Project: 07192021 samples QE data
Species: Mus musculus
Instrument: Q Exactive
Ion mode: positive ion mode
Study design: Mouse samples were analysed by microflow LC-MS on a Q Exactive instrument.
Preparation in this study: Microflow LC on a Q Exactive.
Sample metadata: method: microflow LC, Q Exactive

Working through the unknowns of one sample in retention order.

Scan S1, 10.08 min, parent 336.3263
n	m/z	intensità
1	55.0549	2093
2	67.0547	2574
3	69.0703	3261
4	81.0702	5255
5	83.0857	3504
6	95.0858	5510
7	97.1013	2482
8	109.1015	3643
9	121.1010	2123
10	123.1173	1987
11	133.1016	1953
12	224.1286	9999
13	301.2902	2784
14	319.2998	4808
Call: Composition C22H42NO+; not identified further. (p = 0.99).
Peak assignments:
  319.2998 C22H39O+ (loss of NH3)
  301.2902 C22H37+ (loss of H2O + NH3)
  133.1016 C10H13+
  123.1173 C9H15+
  121.1010 C9H13+
  109.1015 C8H13+
  97.1013 C7H13+
  95.0858 C7H11+
  83.0857 C6H11+
  81.0702 C6H9+
  69.0703 C5H9+
  67.0547 C5H7+
  55.0549 C4H7+

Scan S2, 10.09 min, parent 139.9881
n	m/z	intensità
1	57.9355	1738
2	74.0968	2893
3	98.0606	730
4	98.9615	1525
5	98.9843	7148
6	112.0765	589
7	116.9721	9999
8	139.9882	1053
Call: Likely inorganic or metal-containing ion. (p = 0.80)

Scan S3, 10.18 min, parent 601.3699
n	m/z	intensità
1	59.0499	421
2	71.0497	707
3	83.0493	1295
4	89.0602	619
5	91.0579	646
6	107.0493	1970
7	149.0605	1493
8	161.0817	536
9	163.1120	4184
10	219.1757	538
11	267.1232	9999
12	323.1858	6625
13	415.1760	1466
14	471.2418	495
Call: Unknown.

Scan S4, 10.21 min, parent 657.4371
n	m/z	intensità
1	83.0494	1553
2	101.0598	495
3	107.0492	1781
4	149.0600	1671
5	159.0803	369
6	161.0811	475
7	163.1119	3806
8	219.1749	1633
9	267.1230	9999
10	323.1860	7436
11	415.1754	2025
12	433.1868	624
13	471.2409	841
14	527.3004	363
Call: [M+H]+ of C39H60O8; best candidate, uncertain: CC(C)(C)c1cc(CCC(=O)OCC(CO)(CO)COC(=O)CCc2cc(C(C)(C)C)c(O)c(C(C)(C)C)c2)cc(C(C)(C)C)c1O. Likely class: Benzene and substituted derivatives. (p = 0.62).
Peak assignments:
  433.1868 C23H29O8+
  415.1754 C23H27O7+
  323.1860 C18H27O5+
  267.1230 C14H19O5+
  219.1749 C15H23O+
  163.1119 C11H15O+
  161.0811 C7H13O4+
  149.0600 C9H9O2+
  107.0492 C7H7O+
  101.0598 C5H9O2+
  83.0494 C5H7O+
Candidates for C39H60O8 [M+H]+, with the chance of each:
  62% CC(C)(C)c1cc(CCC(=O)OCC(CO)(CO)COC(=O)CCc2cc(C(C)(C)C)c(O)c(C(C)(C)C)c2)cc(C(C)(C)C)c1O
  7% CC(C)(C)c1cc(CCC(=O)OCC(C)(COC(=O)CCc2cc(C(C)(C)C)c(O)c(C(C)(C)C)c2)C(O)O)cc(C(C)(C)C)c1O
  31% not listed

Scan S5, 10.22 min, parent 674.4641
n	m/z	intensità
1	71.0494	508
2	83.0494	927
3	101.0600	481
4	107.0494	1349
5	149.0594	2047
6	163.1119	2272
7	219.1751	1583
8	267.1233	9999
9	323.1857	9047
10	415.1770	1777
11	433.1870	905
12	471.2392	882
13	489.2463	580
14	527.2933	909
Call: Likely CC(C)(C)c1cc(CCC(=O)OCC(CO)(CO)COC(=O)CCc2cc(C(C)(C)C)c(O)c(C(C)(C)C)c2)cc(C(C)(C)C)c1O (C39H60O8, [M+NH4]+). Likely class: Benzene and substituted derivatives. (p = 0.76).
Peak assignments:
  433.1870 C23H29O8+
  323.1857 C18H27O5+
  267.1233 C14H19O5+
  219.1751 C15H23O+ (piece *Cc1cc(C(C)(C)C)c(O)c(C(C)(C)C)c1)
  163.1119 C11H15O+
  149.0594 C9H9O2+
  107.0494 C7H7O+ hydroxybenzyl
  101.0600 C5H9O2+
  83.0494 C5H7O+
  71.0494 C4H7O+
Candidates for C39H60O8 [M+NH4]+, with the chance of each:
  76% CC(C)(C)c1cc(CCC(=O)OCC(CO)(CO)COC(=O)CCc2cc(C(C)(C)C)c(O)c(C(C)(C)C)c2)cc(C(C)(C)C)c1O
  24% not listed

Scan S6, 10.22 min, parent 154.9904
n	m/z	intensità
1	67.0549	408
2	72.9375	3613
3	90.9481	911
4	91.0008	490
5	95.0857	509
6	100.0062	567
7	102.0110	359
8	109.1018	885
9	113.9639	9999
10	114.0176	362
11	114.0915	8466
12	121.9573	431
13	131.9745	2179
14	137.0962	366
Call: Reads as iron adduct ion (FeC4H7N2O+). (p = 0.96)

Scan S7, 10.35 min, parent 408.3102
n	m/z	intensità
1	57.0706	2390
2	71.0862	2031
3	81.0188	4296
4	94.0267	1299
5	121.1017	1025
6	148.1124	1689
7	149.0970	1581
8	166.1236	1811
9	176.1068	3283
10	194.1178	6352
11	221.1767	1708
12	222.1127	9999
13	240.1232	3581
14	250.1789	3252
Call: C24H42NO4+; most likely C24H41NO4 as [M+H]+. No structure assigned. This scan alone may not settle the call. (p = 0.77).
Peak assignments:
  240.1232 C12H18NO4+ (loss of C12H24)
  222.1127 C12H16NO3+ (loss of C12H26O)
  194.1178 C11H16NO2+
  176.1068 C11H14NO+
  166.1236 C10H16NO+
  149.0970 C10H13O+
  148.1124 C10H14N+
  121.1017 C9H13+
  81.0188 CH5O4+
  71.0862 C5H11+
  57.0706 C4H9+

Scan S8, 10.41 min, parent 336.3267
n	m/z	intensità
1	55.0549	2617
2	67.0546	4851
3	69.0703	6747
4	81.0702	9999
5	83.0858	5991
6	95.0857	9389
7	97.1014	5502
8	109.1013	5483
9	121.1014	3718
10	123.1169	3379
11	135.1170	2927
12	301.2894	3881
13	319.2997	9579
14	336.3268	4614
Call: A weak lead: FA 22:2 amide, C22H41NO, [M+H]+. (p = 0.61).
Peak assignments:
  336.3268 C22H42NO+ precursor
  319.2997 C22H39O+ (loss of NH3)
  301.2894 C22H37+ (loss of H2O + NH3)
  135.1170 C10H15+
  123.1169 C9H15+
  121.1014 C9H13+
  109.1013 C8H13+
  97.1014 C7H13+
  95.0857 C7H11+
  83.0858 C6H11+
  81.0702 C6H9+
  69.0703 C5H9+
  67.0546 C5H7+
  55.0549 C4H7+
